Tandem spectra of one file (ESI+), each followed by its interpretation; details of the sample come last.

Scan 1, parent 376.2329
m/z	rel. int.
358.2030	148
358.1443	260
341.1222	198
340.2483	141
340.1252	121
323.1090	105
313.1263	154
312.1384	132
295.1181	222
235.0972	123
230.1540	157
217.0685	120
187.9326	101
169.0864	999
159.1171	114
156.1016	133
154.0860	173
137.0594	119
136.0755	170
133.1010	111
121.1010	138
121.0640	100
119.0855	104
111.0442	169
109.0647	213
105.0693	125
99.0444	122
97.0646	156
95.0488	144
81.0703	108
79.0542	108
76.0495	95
Ion formula probably C18H34NO7+. It comes off at 248 s.
Peak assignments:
79.0542 = C6H7+
81.0703 = C6H9+
95.0488 = C6H7O+
97.0646 = C6H9O+
99.0444 = C5H7O2+
105.0693 = C8H9+
109.0647 = C7H9O+
111.0442 = C6H7O2+
119.0855 = C9H11+
121.0640 = C8H9O+
121.1010 = C9H13+
133.1010 = C10H13+
137.0594 = C8H9O2+
154.0860 = C8H12NO2+
156.1016 = C8H14NO2+
159.1171 = C12H15+
169.0864 = C9H13O3+
230.1540 = C15H20NO+ (loss of C3H14O6)

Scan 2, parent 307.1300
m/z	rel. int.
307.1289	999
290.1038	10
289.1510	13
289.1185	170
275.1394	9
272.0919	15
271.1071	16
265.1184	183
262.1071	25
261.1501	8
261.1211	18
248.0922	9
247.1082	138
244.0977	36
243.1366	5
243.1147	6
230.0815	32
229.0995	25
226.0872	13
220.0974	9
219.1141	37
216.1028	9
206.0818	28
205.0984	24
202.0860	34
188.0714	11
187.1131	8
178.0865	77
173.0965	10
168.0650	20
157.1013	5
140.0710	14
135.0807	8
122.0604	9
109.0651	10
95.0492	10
Likely formula C15H18N2O5 ([M+H]+, ion C15H19N2O5+). It comes off at 240 s.
Peak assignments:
95.0492 = C6H7O+
109.0651 = C7H9O+ (loss of C8H10N2O4)
122.0604 = C7H8NO+ (loss of C8H11NO4)
135.0807 = C9H11O+ (loss of C6H8N2O4)
140.0710 = C7H10NO2+ (loss of C8H9NO3)
168.0650 = C8H10NO3+ (loss of C7H9NO2)
173.0965 = C12H13O+ (loss of C3H6N2O4)
178.0865 = C10H12NO2+ (loss of C5H7NO3)
188.0714 = C11H10NO2+ (loss of C4H9NO3)
202.0860 = C12H12NO2+ (loss of C3H7NO3)
206.0818 = C11H12NO3+ (loss of C4H7NO2)
216.1028 = C13H14NO2+ (loss of C2H5NO3)
219.1141 = C12H15N2O2+ (loss of C3H4O3)
220.0974 = C12H14NO3+ (loss of C3H5NO2)
226.0872 = C14H12NO2+ (loss of CH7NO3)
230.0815 = C13H12NO3+ (loss of C2H7NO2)
244.0977 = C14H14NO3+ (loss of CH5NO2)
247.1082 = C13H15N2O3+ (loss of C2H4O2)
248.0922 = C13H14NO4+ (loss of C2H5NO)
262.1071 = C14H16NO4+ (loss of CH3NO)
265.1184 = C13H17N2O4+ (loss of C2H2O)
271.1071 = C15H15N2O3+ (loss of 2 H2O)
272.0919 = C15H14NO4+ (loss of H2O + NH3)
289.1185 = C15H17N2O4+ (loss of H2O)
290.1038 = C15H16NO5+ (loss of NH3)
307.1289 = C15H19N2O5+ precursor

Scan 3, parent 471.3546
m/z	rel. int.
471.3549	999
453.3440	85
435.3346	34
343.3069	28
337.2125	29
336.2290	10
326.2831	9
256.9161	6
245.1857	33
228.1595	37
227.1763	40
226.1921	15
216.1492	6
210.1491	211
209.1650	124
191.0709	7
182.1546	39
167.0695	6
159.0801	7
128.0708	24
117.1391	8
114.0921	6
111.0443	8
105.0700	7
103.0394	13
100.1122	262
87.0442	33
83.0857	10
Tentatively NCCCCCCNC(=O)CCCCC(=O)NCCCCCCNC(=O)CCCCC(=O)O or a related isomer (C24H46N4O5, [M+H]+). It comes off at 235 s.
Peak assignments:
87.0442 = C4H7O2+
100.1122 = C6H14N+
103.0394 = C4H7O3+
128.0708 = C6H10NO2+
182.1546 = C11H20NO+
209.1650 = C12H21N2O+
210.1491 = C12H20NO2+
226.1921 = C12H24N3O+
227.1763 = C12H23N2O2+
228.1595 = C12H22NO3+
245.1857 = C12H25N2O3+
343.3069 = C18H39N4O2+ (loss of C6H8O3)
435.3346 = C24H43N4O3+ (loss of 2 H2O)
453.3440 = C24H45N4O4+ (loss of H2O)
471.3549 = C24H47N4O5+ precursor
Chance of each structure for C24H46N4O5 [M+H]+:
NCCCCCCNC(=O)CCCCC(=O)NCCCCCCNC(=O)CCCCC(=O)O, p=0.40
other, p=0.60

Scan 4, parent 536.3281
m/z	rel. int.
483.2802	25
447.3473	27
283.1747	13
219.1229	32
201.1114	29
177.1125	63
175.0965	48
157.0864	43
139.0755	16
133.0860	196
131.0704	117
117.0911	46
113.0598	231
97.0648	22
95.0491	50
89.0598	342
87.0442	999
Likely formula C22H46O13 ([M+NH4]+, ion C22H50NO13+). Likely class: Organooxygen compounds. It comes off at 242 s.
Peak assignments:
87.0442 = C4H7O2+
89.0598 = C4H9O2+
95.0491 = C6H7O+
113.0598 = C6H9O2+
117.0911 = C6H13O2+
131.0704 = C6H11O3+
133.0860 = C6H13O3+
157.0864 = C8H13O3+
175.0965 = C8H15O4+
177.1125 = C8H17O4+

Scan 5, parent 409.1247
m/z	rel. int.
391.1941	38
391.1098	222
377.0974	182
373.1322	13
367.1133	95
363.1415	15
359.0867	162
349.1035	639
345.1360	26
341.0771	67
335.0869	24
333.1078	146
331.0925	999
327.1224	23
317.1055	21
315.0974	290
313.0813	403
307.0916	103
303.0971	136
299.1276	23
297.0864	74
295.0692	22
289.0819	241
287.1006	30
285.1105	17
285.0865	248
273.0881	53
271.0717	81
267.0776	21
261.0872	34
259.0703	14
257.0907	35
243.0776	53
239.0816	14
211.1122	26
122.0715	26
Neutral losses: CH4O to 377.0974, C2H4O2 to 349.1035. Tentative formulas, best first: C18H21N2O9+ 0.69. If right, neutral C18H20N2O9, [M+H]+. Under C18H21N2O9+: peaks explained: 377.0974 C17H17N2O8+, 367.1133 C16H19N2O8+, 359.0867 C17H15N2O7+, 349.1035 C16H17N2O7+, 341.0771 C17H13N2O6+, 333.1078 C16H17N2O6+, 331.0925 C16H15N2O6+, 315.0974 C16H15N2O5+, 313.0813 C16H13N2O5+, 307.0916 C14H15N2O6+, 303.0971 C15H15N2O5+, 297.0864 C16H13N2O4+, 289.0819 C14H13N2O5+, 285.0865 C15H13N2O4+, 273.0881 C14H13N2O4+, 271.0717 C14H11N2O4+, 243.0776 C13H11N2O3+. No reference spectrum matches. It comes off at 235 s.

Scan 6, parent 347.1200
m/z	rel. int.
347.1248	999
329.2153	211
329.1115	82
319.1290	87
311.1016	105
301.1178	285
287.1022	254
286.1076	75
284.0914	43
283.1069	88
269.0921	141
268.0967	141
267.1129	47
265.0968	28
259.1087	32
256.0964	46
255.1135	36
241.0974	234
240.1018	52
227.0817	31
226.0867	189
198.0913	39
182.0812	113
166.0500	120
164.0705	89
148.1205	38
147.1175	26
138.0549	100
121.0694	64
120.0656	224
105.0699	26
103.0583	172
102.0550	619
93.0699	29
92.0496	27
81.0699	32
Probably not a sample metabolite as such: calcium adduct ion, CaC17H24N2OCl+. It comes off at 245 s.

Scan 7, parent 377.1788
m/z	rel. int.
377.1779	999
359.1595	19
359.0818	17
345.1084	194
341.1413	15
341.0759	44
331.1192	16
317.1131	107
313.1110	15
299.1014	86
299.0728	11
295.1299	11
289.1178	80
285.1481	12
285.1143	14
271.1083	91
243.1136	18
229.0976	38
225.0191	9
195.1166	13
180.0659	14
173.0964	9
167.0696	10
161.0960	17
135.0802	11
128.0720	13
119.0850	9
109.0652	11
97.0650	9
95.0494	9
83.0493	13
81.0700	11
The ion is C15H30NaO9+. This ion alone may not settle the call. It comes off at 246 s.

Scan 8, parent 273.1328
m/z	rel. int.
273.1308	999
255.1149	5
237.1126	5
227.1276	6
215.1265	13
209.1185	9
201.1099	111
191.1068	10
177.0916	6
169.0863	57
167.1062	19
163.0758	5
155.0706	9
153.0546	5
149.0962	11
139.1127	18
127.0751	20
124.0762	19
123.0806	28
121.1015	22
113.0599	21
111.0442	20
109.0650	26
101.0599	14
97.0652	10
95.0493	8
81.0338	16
Likely formula C11H22O6 ([M+Na]+, ion C11H22NaO6+). Likely class: Carboxylic acids and derivatives. It comes off at 238 s.
Peak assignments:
81.0338 = C5H5O+ (loss of C6H17NaO5)
95.0493 = C6H7O+ (loss of C5H15NaO5)
97.0652 = C6H9O+ (loss of C5H13NaO5)
101.0599 = C5H9O2+ (loss of C6H13NaO4)
109.0650 = C7H9O+ (loss of C4H13NaO5)
111.0442 = C6H7O2+ (loss of C5H15NaO4)
113.0599 = C6H9O2+ (loss of C5H13NaO4)
121.1015 = C9H13+ (loss of C2H9NaO6)
123.0806 = C8H11O+ (loss of C3H11NaO5)
127.0751 = C7H11O2+ (loss of C4H11NaO4)
139.1127 = C9H15O+ (loss of C2H7NaO5)
149.0962 = C10H13O+ (loss of CH9NaO5)
153.0546 = C8H9O3+ (loss of C3H13NaO3)
155.0706 = C8H11O3+ (loss of C3H11NaO3)
163.0758 = C10H11O2+ (loss of CH11NaO4)
167.1062 = C10H15O2+ (loss of CH7NaO4)
169.0863 = C9H13O3+ (loss of C2H9NaO3)
177.0916 = C11H13O2+ (loss of H9NaO4)
201.1099 = C8H18NaO4+ (loss of C3H4O2)
215.1265 = C9H20NaO4+ (loss of C2H2O2)
273.1308 = C11H22NaO6+ precursor

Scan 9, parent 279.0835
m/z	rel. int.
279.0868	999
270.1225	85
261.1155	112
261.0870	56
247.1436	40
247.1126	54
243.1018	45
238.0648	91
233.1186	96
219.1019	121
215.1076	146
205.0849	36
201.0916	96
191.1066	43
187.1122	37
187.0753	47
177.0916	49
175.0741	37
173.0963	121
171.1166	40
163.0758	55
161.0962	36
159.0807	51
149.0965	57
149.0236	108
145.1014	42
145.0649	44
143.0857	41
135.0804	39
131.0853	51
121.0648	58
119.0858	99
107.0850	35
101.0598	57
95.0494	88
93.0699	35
Small ions: 149.0965 C10H13O+, 135.0804 C9H11O+, 121.0648 C8H9O+, 119.0858 C9H11+, 107.0850 C8H11+, 101.0598 C5H9O2+, 95.0494 C6H7O+, 93.0699 C7H9+. No formula scored well. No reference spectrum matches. It comes off at 246 s.

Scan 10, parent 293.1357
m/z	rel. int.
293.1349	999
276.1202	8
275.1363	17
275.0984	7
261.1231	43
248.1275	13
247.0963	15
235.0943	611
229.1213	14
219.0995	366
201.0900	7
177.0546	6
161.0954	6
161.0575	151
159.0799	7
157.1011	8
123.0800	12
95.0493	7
Ion formula probably C14H22NaO5+. This ion alone may not settle the call. It comes off at 246 s.
Peak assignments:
161.0575 = C8H10NaO2+ (loss of C6H12O3)
219.0995 = C11H16NaO3+ (loss of C3H6O2)
235.0943 = C11H16NaO4+ (loss of C3H6O)
293.1349 = C14H22NaO5+ precursor

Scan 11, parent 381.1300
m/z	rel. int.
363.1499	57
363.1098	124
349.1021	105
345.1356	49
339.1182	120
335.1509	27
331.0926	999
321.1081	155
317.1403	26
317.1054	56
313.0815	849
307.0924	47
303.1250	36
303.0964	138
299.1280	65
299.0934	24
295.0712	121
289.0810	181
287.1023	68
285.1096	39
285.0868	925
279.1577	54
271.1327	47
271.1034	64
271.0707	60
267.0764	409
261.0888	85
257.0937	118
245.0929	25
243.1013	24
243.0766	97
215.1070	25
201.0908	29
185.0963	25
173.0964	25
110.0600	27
Likely formula C17H20N2O8 ([M+H]+, ion C17H21N2O8+). It comes off at 238 s.
Peak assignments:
243.0766 = C13H11N2O3+ (loss of C4H10O5)
267.0764 = C15H11N2O3+ (loss of C2H10O5)
271.0707 = C14H11N2O4+ (loss of C3H10O4)
285.0868 = C15H13N2O4+ (loss of C2H8O4)
287.1023 = C15H15N2O4+ (loss of C2H6O4)
289.0810 = C14H13N2O5+ (loss of C3H8O3)
295.0712 = C16H11N2O4+ (loss of CH10O4)
303.0964 = C12H17NO8+•
307.0924 = C14H15N2O6+ (loss of C3H6O2)
313.0815 = C16H13N2O5+ (loss of CH8O3)
321.1081 = C15H17N2O6+ (loss of C2H4O2)
331.0926 = C16H15N2O6+ (loss of CH6O2)
339.1182 = C15H19N2O7+ (loss of C2H2O)
349.1021 = C16H17N2O7+ (loss of CH4O)

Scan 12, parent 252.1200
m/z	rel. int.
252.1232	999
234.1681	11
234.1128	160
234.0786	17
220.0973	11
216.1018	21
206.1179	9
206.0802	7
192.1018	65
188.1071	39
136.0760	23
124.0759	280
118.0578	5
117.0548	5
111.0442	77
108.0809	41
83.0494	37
Small ions: 124.0759 C7H10NO+, 111.0442 C6H7O2+, 108.0809 C7H10N+, 83.0494 C5H7O+. No formula scored well. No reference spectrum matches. It comes off at 239 s.

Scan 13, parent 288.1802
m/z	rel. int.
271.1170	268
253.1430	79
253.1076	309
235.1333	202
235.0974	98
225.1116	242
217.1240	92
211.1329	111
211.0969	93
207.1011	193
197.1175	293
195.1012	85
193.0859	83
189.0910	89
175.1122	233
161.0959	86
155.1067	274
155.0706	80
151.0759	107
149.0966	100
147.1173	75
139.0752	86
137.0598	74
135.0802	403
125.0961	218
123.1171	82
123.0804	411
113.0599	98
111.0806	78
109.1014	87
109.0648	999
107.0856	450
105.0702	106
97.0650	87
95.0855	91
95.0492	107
Ion formula probably C14H26NO5+. A better scan would help confirm this. It comes off at 248 s.
Peak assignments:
95.0492 = C6H7O+ (loss of C8H19NO4)
95.0855 = C7H11+ (loss of C7H15NO5)
97.0650 = C6H9O+ (loss of C8H17NO4)
105.0702 = C8H9+ (loss of C6H17NO5)
107.0856 = C8H11+ (loss of C6H15NO5)
109.0648 = C7H9O+ (loss of C7H17NO4)
109.1014 = C8H13+ (loss of C6H13NO5)
111.0806 = C7H11O+ (loss of C7H15NO4)
113.0599 = C6H9O2+ (loss of C8H17NO3)
123.0804 = C8H11O+ (loss of C6H15NO4)
123.1171 = C9H15+ (loss of C5H11NO5)
125.0961 = C8H13O+ (loss of C6H13NO4)
135.0802 = C9H11O+ (loss of C5H15NO4)
137.0598 = C8H9O2+ (loss of C6H17NO3)
139.0752 = C8H11O2+ (loss of C6H15NO3)
147.1173 = C11H15+ (loss of C3H11NO5)
149.0966 = C10H13O+ (loss of C4H13NO4)
151.0759 = C9H11O2+ (loss of C5H15NO3)
155.0706 = C8H11O3+ (loss of C6H15NO2)
155.1067 = C9H15O2+ (loss of C5H11NO3)
161.0959 = C11H13O+ (loss of C3H13NO4)
175.1122 = C12H15O+ (loss of C2H11NO4)
189.0910 = C12H13O2+ (loss of C2H13NO3)
193.0859 = C11H13O3+ (loss of C3H13NO2)
195.1012 = C11H15O3+ (loss of C3H11NO2)
197.1175 = C11H17O3+ (loss of C3H9NO2)
207.1011 = C12H15O3+ (loss of C2H11NO2)
211.0969 = C11H15O4+ (loss of C3H11NO)
211.1329 = C12H19O3+ (loss of C2H7NO2)
225.1116 = C12H17O4+ (loss of C2H9NO)
235.1333 = C14H19O3+ (loss of 2 H2O + NH3)
253.1430 = C14H21O4+ (loss of H2O + NH3)

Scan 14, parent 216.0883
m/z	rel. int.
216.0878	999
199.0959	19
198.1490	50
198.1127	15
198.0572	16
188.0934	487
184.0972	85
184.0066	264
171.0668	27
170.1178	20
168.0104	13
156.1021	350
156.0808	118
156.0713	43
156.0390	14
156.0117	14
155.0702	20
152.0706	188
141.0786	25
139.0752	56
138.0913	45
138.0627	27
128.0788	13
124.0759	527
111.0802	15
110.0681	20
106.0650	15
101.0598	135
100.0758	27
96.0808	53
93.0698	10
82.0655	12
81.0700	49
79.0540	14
Neutral losses: CO to 188.0934. Small ions: 171.0668 C9H7N4+, 156.1021 C8H14NO2+, 156.0808 C11H10N+, 152.0706 C8H10NO2+, 124.0759 C7H10NO+, 101.0598 C5H9O2+, 100.0758 C5H10NO+, 96.0808 C6H10N+, 81.0700 C6H9+. No formula scored well. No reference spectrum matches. It comes off at 237 s.

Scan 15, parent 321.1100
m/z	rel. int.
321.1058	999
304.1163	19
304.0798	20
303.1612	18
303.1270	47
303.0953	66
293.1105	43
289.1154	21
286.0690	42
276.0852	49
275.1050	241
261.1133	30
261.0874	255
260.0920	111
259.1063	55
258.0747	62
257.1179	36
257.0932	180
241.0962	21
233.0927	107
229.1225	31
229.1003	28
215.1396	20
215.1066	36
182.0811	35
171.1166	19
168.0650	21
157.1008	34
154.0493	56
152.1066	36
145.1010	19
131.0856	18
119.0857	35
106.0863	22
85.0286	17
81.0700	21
Probably not a sample metabolite as such: calcium adduct ion, CaC12H22N2O4Na+. It comes off at 249 s.

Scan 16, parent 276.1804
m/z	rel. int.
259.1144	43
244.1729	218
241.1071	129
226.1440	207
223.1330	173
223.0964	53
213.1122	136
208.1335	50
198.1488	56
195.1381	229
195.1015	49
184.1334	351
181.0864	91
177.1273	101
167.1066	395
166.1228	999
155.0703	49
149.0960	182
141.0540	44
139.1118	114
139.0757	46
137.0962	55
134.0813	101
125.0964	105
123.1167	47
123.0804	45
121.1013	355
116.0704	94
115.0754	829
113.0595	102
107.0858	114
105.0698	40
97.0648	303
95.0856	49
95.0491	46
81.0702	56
Likely formula C13H25NO5 ([M+H]+, ion C13H26NO5+). A better scan would help confirm this. It comes off at 245 s.
Peak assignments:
81.0702 = C6H9+ (loss of C7H17NO5)
95.0491 = C6H7O+ (loss of C7H19NO4)
95.0856 = C7H11+ (loss of C6H15NO5)
97.0648 = C6H9O+ (loss of C7H17NO4)
107.0858 = C8H11+ (loss of C5H15NO5)
113.0595 = C6H9O2+ (loss of C7H17NO3)
115.0754 = C6H11O2+ (loss of C7H15NO3)
116.0704 = C5H10NO2+ (loss of C8H16O3)
121.1013 = C9H13+ (loss of C4H13NO5)
123.0804 = C8H11O+ (loss of C5H15NO4)
123.1167 = C9H15+ (loss of C4H11NO5)
125.0964 = C8H13O+ (loss of C5H13NO4)
134.0813 = C5H12NO3+ (loss of C8H14O2)
137.0962 = C9H13O+ (loss of C4H13NO4)
139.0757 = C8H11O2+ (loss of C5H15NO3)
139.1118 = C9H15O+ (loss of C4H11NO4)
141.0540 = C7H9O3+ (loss of C6H17NO2)
149.0960 = C10H13O+ (loss of C3H13NO4)
166.1228 = C10H16NO+ (loss of C3H10O4)
167.1066 = C10H15O2+ (loss of C3H11NO3)
177.1273 = C12H17O+ (loss of CH9NO4)
181.0864 = C10H13O3+ (loss of C3H13NO2)
184.1334 = C10H18NO2+ (loss of C3H8O3)
195.1015 = C11H15O3+ (loss of C2H11NO2)
195.1381 = C12H19O2+ (loss of CH7NO3)
198.1488 = C11H20NO2+ (loss of C2H6O3)
208.1335 = C12H18NO2+ (loss of CH8O3)
213.1122 = C11H17O4+ (loss of C2H9NO)
223.1330 = C13H19O3+ (loss of 2 H2O + NH3)
226.1440 = C12H20NO3+ (loss of CH6O2)
Chance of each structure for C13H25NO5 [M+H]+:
O=C(O)CCCCCCCC(=O)N(CCO)CCO (in silico), p=0.14
other, p=0.86

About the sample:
Organism or sample type: Pseudo-nitzschia hasleana
Instrument: Q-Exactive
Run details: material: culture dissolved organic matter; extract: filtered (DOM)
Study: Pseudonitzschia Metabolomes
Repository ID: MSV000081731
